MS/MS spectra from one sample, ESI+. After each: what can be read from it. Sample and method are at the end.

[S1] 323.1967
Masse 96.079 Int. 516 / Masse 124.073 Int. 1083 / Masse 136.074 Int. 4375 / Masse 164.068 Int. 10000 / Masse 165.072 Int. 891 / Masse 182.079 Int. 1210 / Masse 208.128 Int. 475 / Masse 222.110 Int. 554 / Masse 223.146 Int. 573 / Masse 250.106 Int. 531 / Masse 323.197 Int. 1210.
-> Tentative formulas, best first: C17H27N2O4+ (65% of fragment height). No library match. RT = 187 s

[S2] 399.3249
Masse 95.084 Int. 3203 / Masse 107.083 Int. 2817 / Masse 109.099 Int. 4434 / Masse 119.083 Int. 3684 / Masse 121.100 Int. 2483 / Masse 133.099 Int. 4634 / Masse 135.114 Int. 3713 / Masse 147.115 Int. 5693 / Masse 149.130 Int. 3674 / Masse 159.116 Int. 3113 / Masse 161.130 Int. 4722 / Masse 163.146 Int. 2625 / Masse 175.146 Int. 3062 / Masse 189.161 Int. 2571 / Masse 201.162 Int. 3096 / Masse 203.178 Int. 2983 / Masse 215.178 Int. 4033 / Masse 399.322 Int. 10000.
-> Ion C27H43O2+, likely [M+H-2H2O]+ of C27H46O4; structure open. Class: Steroids and steroid derivatives. (p = 0.74). RT = 407 s.
Peak formulas, by exact mass: 95.084 C7H11+; 121.100 C9H13+; 133.099 C10H13+; 135.114 C10H15+; 147.115 C11H15+; 149.130 C11H17+; 159.116 C12H15+; 161.130 C12H17+; 163.146 C12H19+; 175.146 C13H19+; 189.161 C14H21+; 201.162 C15H21+; 203.178 C15H23+; 215.178 C16H23+; 399.322 precursor
Ranked candidates: 3beta,7beta-Dihydroxy-5beta-cholestan-26-oic acid, CC(CCCC(C)C1CCC2C3C(O)CC4CC(O)CCC4(C)C3CCC12C)C(=O)O as [M+H-2H2O]+ (21%); 3-hydroxy-5-cholestenoic acid, CC(CCCC(C)C1CCC2C3CC=C4CC(O)CCC4(C)C3CCC12C)C(=O)O as [M+H-H2O]+ (20%); other (59%)

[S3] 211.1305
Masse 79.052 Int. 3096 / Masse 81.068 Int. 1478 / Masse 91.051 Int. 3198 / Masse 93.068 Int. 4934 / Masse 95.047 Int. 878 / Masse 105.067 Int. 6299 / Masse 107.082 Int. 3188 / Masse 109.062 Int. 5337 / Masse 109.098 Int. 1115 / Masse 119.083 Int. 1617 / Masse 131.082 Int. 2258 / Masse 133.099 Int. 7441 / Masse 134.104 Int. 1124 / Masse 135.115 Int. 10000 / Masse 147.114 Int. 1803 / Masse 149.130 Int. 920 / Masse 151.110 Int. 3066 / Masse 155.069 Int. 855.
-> Losses from the precursor: CH2O2 + H2O to 147.114. By mass alone: 155.069 C8H11O3+, 149.130 C11H17+, 135.115 C10H15+. No confident formula. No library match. RT = 179 s

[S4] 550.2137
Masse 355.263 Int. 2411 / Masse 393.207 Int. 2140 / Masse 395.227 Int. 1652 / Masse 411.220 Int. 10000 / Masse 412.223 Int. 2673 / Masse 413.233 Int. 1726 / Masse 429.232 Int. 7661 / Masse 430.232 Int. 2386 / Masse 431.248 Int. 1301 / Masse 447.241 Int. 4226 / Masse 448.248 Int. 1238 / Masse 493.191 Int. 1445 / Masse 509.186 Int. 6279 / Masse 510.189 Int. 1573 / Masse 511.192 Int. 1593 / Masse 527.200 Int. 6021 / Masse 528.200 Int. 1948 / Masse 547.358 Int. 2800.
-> No confident formula. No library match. RT = 292 s

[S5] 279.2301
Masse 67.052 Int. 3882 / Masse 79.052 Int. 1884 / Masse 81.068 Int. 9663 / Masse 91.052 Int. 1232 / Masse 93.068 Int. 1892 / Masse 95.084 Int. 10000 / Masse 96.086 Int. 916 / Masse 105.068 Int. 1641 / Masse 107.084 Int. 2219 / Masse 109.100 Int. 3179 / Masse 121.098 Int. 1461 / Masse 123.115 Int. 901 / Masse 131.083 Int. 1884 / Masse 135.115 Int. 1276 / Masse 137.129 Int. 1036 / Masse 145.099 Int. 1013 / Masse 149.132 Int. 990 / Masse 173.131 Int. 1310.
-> Probably FA 18:3, C18H30O2, as [M+H]+. (p = 0.81). RT = 386 s.
Peak formulas, by exact mass: 67.052 C5H7+; 79.052 C6H7+; 81.068 C6H9+; 91.052 C7H7+; 93.068 C7H9+; 95.084 C7H11+; 105.068 C8H9+; 107.084 C8H11+; 109.100 C8H13+; 123.115 C9H15+; 135.115 C10H15+; 145.099 C11H13+; 149.132 C11H17+

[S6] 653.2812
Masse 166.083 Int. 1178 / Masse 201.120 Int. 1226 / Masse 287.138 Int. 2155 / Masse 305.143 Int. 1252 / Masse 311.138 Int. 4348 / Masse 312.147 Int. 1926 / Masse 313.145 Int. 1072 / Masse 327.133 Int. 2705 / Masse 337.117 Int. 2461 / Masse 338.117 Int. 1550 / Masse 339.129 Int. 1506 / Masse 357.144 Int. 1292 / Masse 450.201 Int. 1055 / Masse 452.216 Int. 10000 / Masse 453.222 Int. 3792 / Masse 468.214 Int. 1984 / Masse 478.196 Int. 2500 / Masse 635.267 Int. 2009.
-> Losses from the precursor: H2O to 635.267, C8H13NO5 to 450.201. Tentative formulas, best first: C36H42N2NaO8+ (100% of fragment height). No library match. RT = 192 s

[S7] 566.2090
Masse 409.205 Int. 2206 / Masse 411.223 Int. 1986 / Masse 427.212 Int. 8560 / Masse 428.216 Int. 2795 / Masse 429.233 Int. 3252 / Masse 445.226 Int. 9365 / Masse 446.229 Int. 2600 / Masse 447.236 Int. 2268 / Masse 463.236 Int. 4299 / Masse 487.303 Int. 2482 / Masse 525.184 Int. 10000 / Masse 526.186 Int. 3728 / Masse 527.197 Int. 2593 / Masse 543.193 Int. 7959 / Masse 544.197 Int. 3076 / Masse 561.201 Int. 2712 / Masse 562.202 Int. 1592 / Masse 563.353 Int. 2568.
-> No confident formula. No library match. RT = 275 s

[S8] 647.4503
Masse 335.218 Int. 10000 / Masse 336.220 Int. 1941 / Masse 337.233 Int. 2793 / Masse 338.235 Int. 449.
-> Ion formula probably C36H64NaO8+. (p = 0.80). RT = 348 s

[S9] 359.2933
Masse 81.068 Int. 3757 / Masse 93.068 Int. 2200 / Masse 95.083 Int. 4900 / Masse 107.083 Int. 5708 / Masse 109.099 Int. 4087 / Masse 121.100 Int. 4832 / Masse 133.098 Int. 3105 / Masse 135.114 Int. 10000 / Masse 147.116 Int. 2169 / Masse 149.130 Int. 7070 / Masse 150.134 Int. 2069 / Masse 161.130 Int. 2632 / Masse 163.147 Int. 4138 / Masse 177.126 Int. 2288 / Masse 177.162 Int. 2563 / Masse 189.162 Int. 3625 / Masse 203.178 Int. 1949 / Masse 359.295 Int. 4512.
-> Tentatively Lithocholic acid, CC(CCC(=O)O)C1CCC2C3CCC4CC(O)CCC4(C)C3CCC12C (C24H40O3, [M+H-H2O]+). Class: Steroids and steroid derivatives. (p = 0.59). RT = 411 s.
Peak formulas, by exact mass: 81.068 C6H9+; 93.068 C7H9+; 107.083 C8H11+; 109.099 C8H13+; 121.100 C9H13+; 135.114 C10H15+; 147.116 C11H15+; 149.130 C11H17+; 161.130 C12H17+; 163.147 C12H19+; 177.126 C12H17O+; 177.162 C13H21+; 189.162 C14H21+; 203.178 C15H23+; 359.295 precursor
Ranked candidates for C24H40O3 [M+H-H2O]+: Lithocholic acid, CC(CCC(=O)O)C1CCC2C3CCC4CC(O)CCC4(C)C3CCC12C (59%); CC(CCC(=O)O)C1CCC2C3CCC4CCCC(O)C4(C)C3CCC12C (4%); 7alpha-Hydroxy-5beta-cholan-24-oic Acid, CC(CCC(=O)O)C1CCC2C3C(O)CC4CCCCC4(C)C3CCC12C (3%); other (34%)

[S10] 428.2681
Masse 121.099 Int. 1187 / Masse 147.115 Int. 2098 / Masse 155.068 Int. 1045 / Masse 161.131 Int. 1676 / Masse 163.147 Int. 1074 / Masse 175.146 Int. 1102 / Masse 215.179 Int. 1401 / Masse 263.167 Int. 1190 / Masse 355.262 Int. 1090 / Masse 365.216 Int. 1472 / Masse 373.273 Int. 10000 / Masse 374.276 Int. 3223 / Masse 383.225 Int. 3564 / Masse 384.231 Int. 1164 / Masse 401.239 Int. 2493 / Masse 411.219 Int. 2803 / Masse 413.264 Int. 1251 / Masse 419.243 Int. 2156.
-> By mass alone: 163.147 C12H19+, 161.131 C12H17+, 147.115 C11H15+. No confident formula. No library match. RT = 310 s

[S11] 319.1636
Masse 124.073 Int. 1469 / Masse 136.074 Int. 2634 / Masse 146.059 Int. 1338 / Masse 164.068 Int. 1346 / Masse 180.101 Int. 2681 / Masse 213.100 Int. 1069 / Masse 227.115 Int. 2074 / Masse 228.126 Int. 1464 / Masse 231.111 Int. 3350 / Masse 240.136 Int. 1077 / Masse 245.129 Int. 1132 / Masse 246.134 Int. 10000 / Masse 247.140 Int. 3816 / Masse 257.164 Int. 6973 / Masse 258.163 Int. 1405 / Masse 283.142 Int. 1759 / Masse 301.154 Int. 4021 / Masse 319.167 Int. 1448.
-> Ion formula probably C17H23N2O4+. (p = 0.71). RT = 204 s.
Peak formulas, by exact mass: 136.074 C8H10NO+; 146.059 C9H8NO+; 180.101 C10H14NO2+; 213.100 C13H13N2O+; 227.115 C14H15N2O+ loss of C3H8O3; 231.111 C13H15N2O2+ loss of C4H8O2; 240.136 C16H18NO+ loss of CH5NO3; 246.134 C14H18N2O2+•; 257.164 C16H21N2O+ loss of CH2O3; 283.142 C17H19N2O2+ loss of 2 H2O

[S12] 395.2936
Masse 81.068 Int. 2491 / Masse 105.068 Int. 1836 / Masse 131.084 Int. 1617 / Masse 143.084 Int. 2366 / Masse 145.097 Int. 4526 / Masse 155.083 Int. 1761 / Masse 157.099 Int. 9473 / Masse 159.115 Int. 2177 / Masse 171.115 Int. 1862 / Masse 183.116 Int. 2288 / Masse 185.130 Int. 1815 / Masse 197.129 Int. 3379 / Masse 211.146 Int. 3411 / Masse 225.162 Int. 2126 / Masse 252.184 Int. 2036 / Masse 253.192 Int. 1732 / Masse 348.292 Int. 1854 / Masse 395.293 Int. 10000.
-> By mass alone: 171.115 C13H15+, 159.115 C12H15+, 157.099 C12H13+, 143.084 C11H11+, 131.084 C10H11+, 81.068 C6H9+. No confident formula. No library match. RT = 309 s

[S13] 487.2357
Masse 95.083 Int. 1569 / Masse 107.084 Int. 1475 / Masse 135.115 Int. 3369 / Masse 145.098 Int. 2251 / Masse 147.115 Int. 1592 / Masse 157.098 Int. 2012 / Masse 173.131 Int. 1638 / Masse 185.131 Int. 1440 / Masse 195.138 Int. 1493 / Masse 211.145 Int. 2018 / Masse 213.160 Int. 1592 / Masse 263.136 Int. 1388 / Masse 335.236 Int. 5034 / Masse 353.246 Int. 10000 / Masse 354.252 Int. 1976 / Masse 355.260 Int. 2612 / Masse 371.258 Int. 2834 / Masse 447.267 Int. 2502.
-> Ion C24H39O8S+, likely [M+H]+ of C24H38O8S; structure open. Class: Steroids and steroid derivatives. (p = 0.80). RT = 275 s.
Peak formulas, by exact mass: 95.083 C7H11+; 107.084 C8H11+; 135.115 C10H15+; 147.115 C11H15+; 173.131 C13H17+; 185.131 C14H17+; 211.145 C16H19+; 213.160 C16H21+; 335.236 C21H35OS+; 353.246 C21H37O2S+; 355.260 C21H39O2S+; 371.258 C21H39O3S+
Ranked candidates for C24H38O8S [M+H]+: CC(CCC(=O)O)C1CCC2C3C(=O)C(O)C4CC(OS(=O)(=O)O)CCC4(C)C3CCC12C (in silico) (6%); CC(CCC(=O)O)C1CCC2C3C(=O)C(OS(=O)(=O)O)C4CC(O)CCC4(C)C3CCC12C (in silico) (4%); other (90%)

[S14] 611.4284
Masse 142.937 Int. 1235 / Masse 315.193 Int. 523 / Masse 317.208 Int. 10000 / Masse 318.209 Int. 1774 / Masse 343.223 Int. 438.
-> Ion formula probably C36H60NaO6+. (p = 0.85). RT = 401 s.
Peak formulas, by exact mass: 315.193 C20H27O3+; 317.208 C20H29O3+; 343.223 C22H31O3+

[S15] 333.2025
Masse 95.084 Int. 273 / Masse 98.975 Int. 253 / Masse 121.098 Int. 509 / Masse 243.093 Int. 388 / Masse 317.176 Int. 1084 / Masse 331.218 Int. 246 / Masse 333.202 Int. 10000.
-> Ion formula probably C18H30NaO4+. This ion alone may not settle the call. RT = 378 s

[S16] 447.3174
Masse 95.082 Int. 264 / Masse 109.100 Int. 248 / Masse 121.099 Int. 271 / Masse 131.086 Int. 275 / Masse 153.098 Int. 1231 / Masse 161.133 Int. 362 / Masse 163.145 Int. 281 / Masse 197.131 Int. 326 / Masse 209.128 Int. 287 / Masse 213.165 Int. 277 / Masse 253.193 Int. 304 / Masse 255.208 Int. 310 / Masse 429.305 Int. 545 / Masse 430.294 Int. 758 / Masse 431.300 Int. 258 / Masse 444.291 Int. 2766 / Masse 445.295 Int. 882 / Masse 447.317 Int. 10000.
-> Losses from the precursor: H2O to 429.305. By mass alone: 109.100 C8H13+. No confident formula. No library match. RT = 326 s

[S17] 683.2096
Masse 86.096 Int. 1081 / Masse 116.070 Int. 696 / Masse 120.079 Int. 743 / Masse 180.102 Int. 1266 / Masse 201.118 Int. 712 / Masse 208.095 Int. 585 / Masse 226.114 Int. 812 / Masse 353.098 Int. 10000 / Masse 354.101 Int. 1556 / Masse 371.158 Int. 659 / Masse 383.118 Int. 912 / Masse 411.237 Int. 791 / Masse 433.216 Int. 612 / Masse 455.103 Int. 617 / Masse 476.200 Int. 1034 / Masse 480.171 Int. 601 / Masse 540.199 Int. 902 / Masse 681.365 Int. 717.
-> By mass alone: 120.079 C8H10N+, 116.070 C5H10NO2+, 86.096 C5H12N+. No confident formula. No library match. RT = 220 s

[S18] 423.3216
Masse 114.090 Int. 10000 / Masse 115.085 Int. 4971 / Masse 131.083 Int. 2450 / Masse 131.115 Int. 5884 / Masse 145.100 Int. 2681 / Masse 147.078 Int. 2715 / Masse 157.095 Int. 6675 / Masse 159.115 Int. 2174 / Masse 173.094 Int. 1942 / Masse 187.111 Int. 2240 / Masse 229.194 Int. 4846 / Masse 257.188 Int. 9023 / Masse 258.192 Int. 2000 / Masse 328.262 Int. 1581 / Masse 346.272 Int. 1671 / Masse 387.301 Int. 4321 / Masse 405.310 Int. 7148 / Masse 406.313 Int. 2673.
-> Ion C24H43N2O4+, likely [M+H]+ of C24H42N2O4; structure open. (p = 0.86). RT = 307 s.
Peak formulas, by exact mass: 114.090 C6H12NO+; 115.085 C5H11N2O+; 131.083 C10H11+; 145.100 C11H13+; 147.078 C10H11O+; 157.095 C7H13N2O2+; 159.115 C12H15+; 173.094 C12H13O+; 187.111 C13H15O+; 229.194 C17H25+; 346.272 C22H36NO2+ loss of C2H7NO2

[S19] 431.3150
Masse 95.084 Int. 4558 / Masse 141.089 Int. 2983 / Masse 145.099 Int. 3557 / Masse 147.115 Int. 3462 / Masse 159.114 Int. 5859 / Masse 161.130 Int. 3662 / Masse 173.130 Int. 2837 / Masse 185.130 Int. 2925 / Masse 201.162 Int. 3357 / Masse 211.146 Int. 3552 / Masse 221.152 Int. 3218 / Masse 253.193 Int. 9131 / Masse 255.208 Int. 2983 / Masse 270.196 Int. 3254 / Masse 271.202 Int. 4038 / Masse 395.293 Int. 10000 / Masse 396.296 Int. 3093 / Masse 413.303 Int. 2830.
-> The ion is C27H43O4+. Class: Steroids and steroid derivatives. (p = 1.00). RT = 267 s.
Peak formulas, by exact mass: 95.084 C7H11+; 141.089 C8H13O2+; 145.099 C11H13+; 147.115 C11H15+; 159.114 C12H15+; 161.130 C12H17+; 173.130 C13H17+; 185.130 C14H17+; 201.162 C15H21+; 211.146 C16H19+; 221.152 C14H21O2+; 253.193 C19H25+; 255.208 C19H27+; 270.196 C19H26O+•; 271.202 C19H27O+; 413.303 C27H41O3+ loss of H2O

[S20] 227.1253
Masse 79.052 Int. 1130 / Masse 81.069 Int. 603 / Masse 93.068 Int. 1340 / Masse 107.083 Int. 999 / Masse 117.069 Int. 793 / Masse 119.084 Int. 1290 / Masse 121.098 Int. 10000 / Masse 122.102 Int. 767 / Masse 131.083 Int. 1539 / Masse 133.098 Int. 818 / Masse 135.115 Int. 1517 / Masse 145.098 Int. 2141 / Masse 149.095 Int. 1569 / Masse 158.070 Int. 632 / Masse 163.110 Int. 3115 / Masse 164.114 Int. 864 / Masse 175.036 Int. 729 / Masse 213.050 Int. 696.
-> Ion formula probably C12H19O4+. A better scan would help confirm this. Much of the strong signal is not assigned to this ion. RT = 183 s

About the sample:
Organism or sample type: Mus musculus
Acquired on: maXis
Sample metadata: method: C18 reverse phase, positive ESI, Bruker maXis Impact; time: day 10; treatment: Salmonella infection; material: feces; sex: female; extract: 50% methanol; health: healthy
Title: SEED - Mouse Fecal Samples
